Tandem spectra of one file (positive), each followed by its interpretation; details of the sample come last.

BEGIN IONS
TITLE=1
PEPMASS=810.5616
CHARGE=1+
60.081 6 C3H10N+
67.055 3
69.070 2
71.074 3
79.055 2
81.070 3
86.097 30 C5H12N+
91.055 3
93.070 2
95.086 2
98.984 3
104.107 2
125.000 20 C2H6O4P+
184.073 100 C5H15NO4P+
185.077 4
387.288 4
669.544 4
END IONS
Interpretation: Ion formula probably C45H81NO9P+. tR 3.6 min.

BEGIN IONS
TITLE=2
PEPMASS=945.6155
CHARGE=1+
70.066 100 C4H8N+
71.069 5
72.081 26 C4H10N+
74.061 6 C3H8NO+
83.061 10 C4H7N2+
84.045 29 C4H6NO+
84.081 73 C5H10N+
86.097 52 C5H12N+
87.056 5 C3H7N2O+
91.055 9 C7H7+
93.045 5 C5H5N2+
101.071 6 C4H9N2O+
102.055 7 C4H8NO2+
104.053 4
110.071 41
115.087 4 C5H11N2O+
120.081 31 C8H10N+
129.102 38 C6H13N2O+
130.065 9 C9H8N+
132.081 6 C9H10N+
136.076 20 C8H10NO+
159.091 10 C10H11N2+
END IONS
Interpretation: Ion formula probably C49H90N2O13P+. This ion alone may not settle the call. Confidence 0.55. tR 5.9 min.

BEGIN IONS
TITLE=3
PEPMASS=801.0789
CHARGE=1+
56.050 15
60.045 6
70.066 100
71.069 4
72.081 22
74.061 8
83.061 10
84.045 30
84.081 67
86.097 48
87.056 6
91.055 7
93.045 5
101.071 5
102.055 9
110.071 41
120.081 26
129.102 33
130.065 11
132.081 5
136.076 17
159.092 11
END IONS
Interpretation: By mass alone: 159.092 C10H11N2+, 130.065 C9H8N+, 120.081 C8H10N+, 110.071 C5H8N3+, 102.055 C4H8NO2+, 93.045 C5H5N2+, 91.055 C7H7+, 87.056 C3H7N2O+, 86.097 C5H12N+, 84.081 C5H10N+, 84.045 C4H6NO+, 83.061 C4H7N2+, 74.061 C3H8NO+, 72.081 C4H10N+, 70.066 C4H8N+, 60.045 C2H6NO+, 56.050 C3H6N+. No confident formula. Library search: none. tR 5.9 min.

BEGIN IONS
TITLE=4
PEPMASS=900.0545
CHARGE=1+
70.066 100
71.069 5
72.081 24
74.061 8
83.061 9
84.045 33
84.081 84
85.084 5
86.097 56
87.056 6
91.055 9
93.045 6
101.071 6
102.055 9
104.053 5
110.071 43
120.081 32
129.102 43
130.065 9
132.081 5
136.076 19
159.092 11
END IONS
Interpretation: By mass alone: 159.092 C10H11N2+, 130.065 C9H8N+, 120.081 C8H10N+, 110.071 C5H8N3+, 102.055 C4H8NO2+, 101.071 C4H9N2O+, 93.045 C5H5N2+, 91.055 C7H7+, 87.056 C3H7N2O+, 86.097 C5H12N+, 84.081 C5H10N+, 84.045 C4H6NO+, 83.061 C4H7N2+, 74.061 C3H8NO+, 72.081 C4H10N+, 70.066 C4H8N+. No confident formula. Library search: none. tR 5.9 min.

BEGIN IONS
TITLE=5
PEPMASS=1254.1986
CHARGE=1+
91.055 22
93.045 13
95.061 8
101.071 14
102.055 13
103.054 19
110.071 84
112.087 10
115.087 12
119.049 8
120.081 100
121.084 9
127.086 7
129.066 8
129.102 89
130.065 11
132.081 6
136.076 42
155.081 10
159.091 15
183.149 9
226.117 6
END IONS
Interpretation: By mass alone: 132.081 C9H10N+, 130.065 C9H8N+, 129.066 C5H9N2O2+, 120.081 C8H10N+, 115.087 C5H11N2O+, 112.087 C5H10N3+, 110.071 C5H8N3+, 103.054 C8H7+, 102.055 C4H8NO2+, 101.071 C4H9N2O+, 95.061 C5H7N2+, 93.045 C5H5N2+, 91.055 C7H7+. No confident formula. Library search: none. tR 6.0 min.

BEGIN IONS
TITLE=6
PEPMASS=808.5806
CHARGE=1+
57.071 3
60.081 5 C3H10N+
67.055 5 C5H7+
69.070 2
71.073 6
71.086 2
79.055 2
81.070 6 C6H9+
86.097 42 C5H12N+
91.055 2
93.070 2
95.086 5 C7H11+
98.984 4
104.107 2
125.000 21
146.981 14 C2H5NaO4P+
184.073 100
185.076 3
625.515 5
749.506 3
808.579 3 C44H84NNaO8P+ (precursor)
END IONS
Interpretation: Ion formula probably C44H84NNaO8P+. Confidence 0.52. tR 3.5 min.

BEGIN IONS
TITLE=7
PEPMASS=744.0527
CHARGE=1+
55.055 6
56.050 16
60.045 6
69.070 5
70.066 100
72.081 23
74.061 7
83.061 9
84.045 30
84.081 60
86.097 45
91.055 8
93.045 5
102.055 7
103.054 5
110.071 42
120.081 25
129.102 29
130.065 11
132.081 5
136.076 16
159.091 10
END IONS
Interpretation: By mass alone: 159.091 C10H11N2+, 130.065 C9H8N+, 120.081 C8H10N+, 110.071 C5H8N3+, 102.055 C4H8NO2+, 93.045 C5H5N2+, 91.055 C7H7+, 86.097 C5H12N+, 84.081 C5H10N+, 84.045 C4H6NO+, 83.061 C4H7N2+, 74.061 C3H8NO+, 72.081 C4H10N+, 70.066 C4H8N+, 60.045 C2H6NO+, 56.050 C3H6N+, 55.055 C4H7+. No confident formula. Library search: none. tR 6.0 min.

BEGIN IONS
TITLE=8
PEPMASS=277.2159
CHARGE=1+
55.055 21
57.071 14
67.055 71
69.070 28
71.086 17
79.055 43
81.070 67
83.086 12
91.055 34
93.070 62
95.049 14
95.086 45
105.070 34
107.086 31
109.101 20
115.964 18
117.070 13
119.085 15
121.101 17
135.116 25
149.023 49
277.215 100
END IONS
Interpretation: By mass alone: 135.116 C10H15+, 121.101 C9H13+, 119.085 C9H11+, 117.070 C9H9+, 109.101 C8H13+, 107.086 C8H11+, 105.070 C8H9+, 95.086 C7H11+, 95.049 C6H7O+, 93.070 C7H9+, 91.055 C7H7+, 83.086 C6H11+, 81.070 C6H9+, 79.055 C6H7+, 71.086 C5H11+, 69.070 C5H9+, 67.055 C5H7+, 57.071 C4H9+, 55.055 C4H7+. No confident formula. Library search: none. tR 5.8 min.

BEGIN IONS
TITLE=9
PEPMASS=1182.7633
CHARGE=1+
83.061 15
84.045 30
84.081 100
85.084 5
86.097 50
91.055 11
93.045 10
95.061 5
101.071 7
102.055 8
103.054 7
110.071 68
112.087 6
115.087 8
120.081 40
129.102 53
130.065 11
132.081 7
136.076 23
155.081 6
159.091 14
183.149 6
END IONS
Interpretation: By mass alone: 159.091 C10H11N2+, 132.081 C9H10N+, 130.065 C9H8N+, 120.081 C8H10N+, 115.087 C5H11N2O+, 112.087 C5H10N3+, 110.071 C5H8N3+, 103.054 C8H7+, 102.055 C4H8NO2+, 101.071 C4H9N2O+, 93.045 C5H5N2+, 91.055 C7H7+, 86.097 C5H12N+, 84.081 C5H10N+, 84.045 C4H6NO+, 83.061 C4H7N2+. No confident formula. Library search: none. tR 6.0 min.

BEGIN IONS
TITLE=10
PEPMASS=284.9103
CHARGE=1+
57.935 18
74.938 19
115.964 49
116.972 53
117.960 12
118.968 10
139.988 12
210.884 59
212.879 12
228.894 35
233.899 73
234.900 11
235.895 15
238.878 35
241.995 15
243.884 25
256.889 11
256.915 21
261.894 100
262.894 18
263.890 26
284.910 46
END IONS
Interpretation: Reads as inorganic or metal-containing ion. Confidence 0.80. tR 5.7 min.

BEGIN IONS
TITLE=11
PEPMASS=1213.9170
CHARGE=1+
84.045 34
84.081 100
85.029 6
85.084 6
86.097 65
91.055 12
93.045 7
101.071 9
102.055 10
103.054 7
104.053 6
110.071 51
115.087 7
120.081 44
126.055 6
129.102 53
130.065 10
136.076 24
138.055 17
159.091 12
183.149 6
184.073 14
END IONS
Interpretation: By mass alone: 159.091 C10H11N2+, 130.065 C9H8N+, 120.081 C8H10N+, 115.087 C5H11N2O+, 110.071 C5H8N3+, 103.054 C8H7+, 102.055 C4H8NO2+, 101.071 C4H9N2O+, 93.045 C5H5N2+, 91.055 C7H7+, 86.097 C5H12N+, 85.029 C4H5O2+, 84.081 C5H10N+, 84.045 C4H6NO+. No confident formula. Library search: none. tR 5.8 min.

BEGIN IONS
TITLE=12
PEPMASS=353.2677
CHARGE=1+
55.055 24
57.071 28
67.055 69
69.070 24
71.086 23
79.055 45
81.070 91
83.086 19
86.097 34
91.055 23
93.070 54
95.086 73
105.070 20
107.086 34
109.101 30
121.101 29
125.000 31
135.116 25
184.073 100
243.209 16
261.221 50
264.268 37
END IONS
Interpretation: By mass alone: 135.116 C10H15+, 121.101 C9H13+, 109.101 C8H13+, 107.086 C8H11+, 105.070 C8H9+, 95.086 C7H11+, 93.070 C7H9+, 91.055 C7H7+, 86.097 C5H12N+, 83.086 C6H11+, 81.070 C6H9+, 79.055 C6H7+, 71.086 C5H11+, 69.070 C5H9+, 67.055 C5H7+, 57.071 C4H9+, 55.055 C4H7+. No confident formula. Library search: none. tR 4.6 min.

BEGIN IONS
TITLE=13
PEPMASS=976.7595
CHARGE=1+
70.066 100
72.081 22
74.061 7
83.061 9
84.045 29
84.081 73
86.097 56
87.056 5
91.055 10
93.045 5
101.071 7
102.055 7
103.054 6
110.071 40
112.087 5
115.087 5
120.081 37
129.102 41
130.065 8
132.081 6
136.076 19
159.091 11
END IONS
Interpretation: By mass alone: 159.091 C10H11N2+, 132.081 C9H10N+, 130.065 C9H8N+, 120.081 C8H10N+, 110.071 C5H8N3+, 103.054 C8H7+, 102.055 C4H8NO2+, 101.071 C4H9N2O+, 93.045 C5H5N2+, 91.055 C7H7+, 86.097 C5H12N+, 84.081 C5H10N+, 84.045 C4H6NO+, 83.061 C4H7N2+, 74.061 C3H8NO+, 72.081 C4H10N+, 70.066 C4H8N+. No confident formula. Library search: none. tR 5.8 min.

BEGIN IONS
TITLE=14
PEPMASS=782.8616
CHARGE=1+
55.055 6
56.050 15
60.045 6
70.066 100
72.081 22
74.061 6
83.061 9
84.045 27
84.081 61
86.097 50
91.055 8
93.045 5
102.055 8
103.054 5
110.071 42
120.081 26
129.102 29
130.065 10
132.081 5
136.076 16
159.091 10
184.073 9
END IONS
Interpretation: By mass alone: 159.091 C10H11N2+, 132.081 C9H10N+, 130.065 C9H8N+, 120.081 C8H10N+, 110.071 C5H8N3+, 102.055 C4H8NO2+, 93.045 C5H5N2+, 91.055 C7H7+, 86.097 C5H12N+, 84.081 C5H10N+, 84.045 C4H6NO+, 83.061 C4H7N2+, 74.061 C3H8NO+, 72.081 C4H10N+, 70.066 C4H8N+, 60.045 C2H6NO+, 56.050 C3H6N+, 55.055 C4H7+. No confident formula. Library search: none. tR 6.0 min.

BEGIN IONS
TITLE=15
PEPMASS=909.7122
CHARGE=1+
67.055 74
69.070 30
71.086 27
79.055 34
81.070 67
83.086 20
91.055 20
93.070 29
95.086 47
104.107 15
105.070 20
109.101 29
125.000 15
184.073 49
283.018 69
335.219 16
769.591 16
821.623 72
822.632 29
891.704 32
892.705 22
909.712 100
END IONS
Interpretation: Mass differences fit H2O to 891.704. By mass alone: 109.101 C8H13+, 105.070 C8H9+, 104.107 C5H14NO+, 95.086 C7H11+, 93.070 C7H9+, 91.055 C7H7+, 83.086 C6H11+, 81.070 C6H9+, 79.055 C6H7+, 71.086 C5H11+, 69.070 C5H9+, 67.055 C5H7+. No confident formula. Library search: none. tR 5.4 min.

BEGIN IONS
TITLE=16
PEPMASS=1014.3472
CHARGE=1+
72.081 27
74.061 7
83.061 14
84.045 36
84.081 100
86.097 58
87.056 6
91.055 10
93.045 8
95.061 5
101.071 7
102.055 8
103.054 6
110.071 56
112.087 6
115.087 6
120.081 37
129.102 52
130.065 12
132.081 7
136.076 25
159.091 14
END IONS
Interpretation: By mass alone: 159.091 C10H11N2+, 132.081 C9H10N+, 130.065 C9H8N+, 120.081 C8H10N+, 115.087 C5H11N2O+, 112.087 C5H10N3+, 110.071 C5H8N3+, 103.054 C8H7+, 102.055 C4H8NO2+, 101.071 C4H9N2O+, 95.061 C5H7N2+, 93.045 C5H5N2+, 91.055 C7H7+, 87.056 C3H7N2O+, 86.097 C5H12N+, 84.081 C5H10N+, 84.045 C4H6NO+, 83.061 C4H7N2+, 74.061 C3H8NO+, 72.081 C4H10N+. No confident formula. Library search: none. tR 6.0 min.

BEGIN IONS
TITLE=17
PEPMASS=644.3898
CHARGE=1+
57.071 23 C4H9+
67.055 28 C5H7+
69.070 10 C5H9+
71.086 16 C5H11+
79.055 19 C6H7+
81.034 39 C5H5O+
81.070 23 C6H9+
86.097 46 C5H12N+
91.055 27 C7H7+
93.070 16 C7H9+
95.086 23 C7H11+
105.070 14 C8H9+
119.086 9 C9H11+
125.000 24
184.073 100
283.018 54
313.272 11
503.372 74 C29H52NaO5+
504.376 22
505.389 10
585.314 12
644.388 10 C31H60NNaO9P+ (precursor)
END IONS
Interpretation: Ion formula probably C31H60NNaO9P+. This ion alone may not settle the call. Confidence 0.88. tR 3.1 min.

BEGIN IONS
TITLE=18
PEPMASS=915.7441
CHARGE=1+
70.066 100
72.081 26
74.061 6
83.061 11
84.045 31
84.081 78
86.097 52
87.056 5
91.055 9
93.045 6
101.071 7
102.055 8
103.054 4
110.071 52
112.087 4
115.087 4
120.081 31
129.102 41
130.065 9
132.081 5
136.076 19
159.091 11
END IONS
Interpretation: By mass alone: 159.091 C10H11N2+, 132.081 C9H10N+, 130.065 C9H8N+, 120.081 C8H10N+, 110.071 C5H8N3+, 102.055 C4H8NO2+, 101.071 C4H9N2O+, 93.045 C5H5N2+, 91.055 C7H7+, 86.097 C5H12N+, 84.081 C5H10N+, 84.045 C4H6NO+, 83.061 C4H7N2+, 74.061 C3H8NO+, 72.081 C4H10N+, 70.066 C4H8N+. No confident formula. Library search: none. tR 5.9 min.

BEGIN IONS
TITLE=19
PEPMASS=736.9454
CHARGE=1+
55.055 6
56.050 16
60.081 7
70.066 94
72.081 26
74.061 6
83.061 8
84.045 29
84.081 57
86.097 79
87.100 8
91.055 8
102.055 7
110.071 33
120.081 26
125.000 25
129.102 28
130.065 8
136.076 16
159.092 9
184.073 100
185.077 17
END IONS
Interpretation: By mass alone: 159.092 C10H11N2+, 130.065 C9H8N+, 120.081 C8H10N+, 110.071 C5H8N3+, 102.055 C4H8NO2+, 91.055 C7H7+, 86.097 C5H12N+, 84.081 C5H10N+, 84.045 C4H6NO+, 83.061 C4H7N2+, 74.061 C3H8NO+, 72.081 C4H10N+, 70.066 C4H8N+, 60.081 C3H10N+, 56.050 C3H6N+, 55.055 C4H7+. No confident formula. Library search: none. tR 5.8 min.

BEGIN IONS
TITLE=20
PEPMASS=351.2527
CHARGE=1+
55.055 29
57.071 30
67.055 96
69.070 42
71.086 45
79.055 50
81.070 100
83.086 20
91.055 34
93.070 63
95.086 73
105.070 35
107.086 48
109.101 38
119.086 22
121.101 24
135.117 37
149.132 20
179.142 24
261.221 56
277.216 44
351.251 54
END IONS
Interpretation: By mass alone: 149.132 C11H17+, 135.117 C10H15+, 121.101 C9H13+, 119.086 C9H11+, 109.101 C8H13+, 107.086 C8H11+, 105.070 C8H9+, 95.086 C7H11+, 93.070 C7H9+, 91.055 C7H7+, 83.086 C6H11+, 81.070 C6H9+, 79.055 C6H7+, 71.086 C5H11+, 69.070 C5H9+, 67.055 C5H7+, 57.071 C4H9+, 55.055 C4H7+. No confident formula. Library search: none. tR 5.9 min.

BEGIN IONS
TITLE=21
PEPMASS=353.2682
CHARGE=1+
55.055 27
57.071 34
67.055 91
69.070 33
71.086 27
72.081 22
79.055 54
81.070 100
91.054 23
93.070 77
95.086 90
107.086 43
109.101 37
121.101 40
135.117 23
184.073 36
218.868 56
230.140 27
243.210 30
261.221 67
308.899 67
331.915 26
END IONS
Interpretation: By mass alone: 135.117 C10H15+, 121.101 C9H13+, 109.101 C8H13+, 107.086 C8H11+, 95.086 C7H11+, 93.070 C7H9+, 91.054 C7H7+, 81.070 C6H9+, 79.055 C6H7+, 72.081 C4H10N+, 71.086 C5H11+, 69.070 C5H9+, 67.055 C5H7+, 57.071 C4H9+, 55.055 C4H7+. No confident formula. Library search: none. tR 5.8 min.

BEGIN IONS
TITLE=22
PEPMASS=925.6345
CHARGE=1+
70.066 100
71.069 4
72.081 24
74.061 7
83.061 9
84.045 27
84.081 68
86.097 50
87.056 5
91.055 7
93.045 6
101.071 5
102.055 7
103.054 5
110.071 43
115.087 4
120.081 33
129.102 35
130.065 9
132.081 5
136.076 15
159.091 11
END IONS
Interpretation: By mass alone: 159.091 C10H11N2+, 130.065 C9H8N+, 120.081 C8H10N+, 110.071 C5H8N3+, 102.055 C4H8NO2+, 101.071 C4H9N2O+, 93.045 C5H5N2+, 91.055 C7H7+, 87.056 C3H7N2O+, 86.097 C5H12N+, 84.081 C5H10N+, 84.045 C4H6NO+, 83.061 C4H7N2+, 74.061 C3H8NO+, 72.081 C4H10N+, 70.066 C4H8N+. No confident formula. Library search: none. tR 5.9 min.

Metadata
Organism: Mus musculus
Mass spectrometer: Q Exactive Plus
Preparation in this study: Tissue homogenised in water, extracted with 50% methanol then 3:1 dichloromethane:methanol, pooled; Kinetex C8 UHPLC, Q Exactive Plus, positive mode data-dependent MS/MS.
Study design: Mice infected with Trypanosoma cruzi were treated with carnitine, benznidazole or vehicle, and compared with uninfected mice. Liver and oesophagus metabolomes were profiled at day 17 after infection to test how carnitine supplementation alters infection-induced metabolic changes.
Material: liver
Health: acute Chagas disease
Strain: C3H/HeJ
Method: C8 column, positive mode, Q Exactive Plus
Time: 17 days after infection
Treatment: infected, carnitine
Study: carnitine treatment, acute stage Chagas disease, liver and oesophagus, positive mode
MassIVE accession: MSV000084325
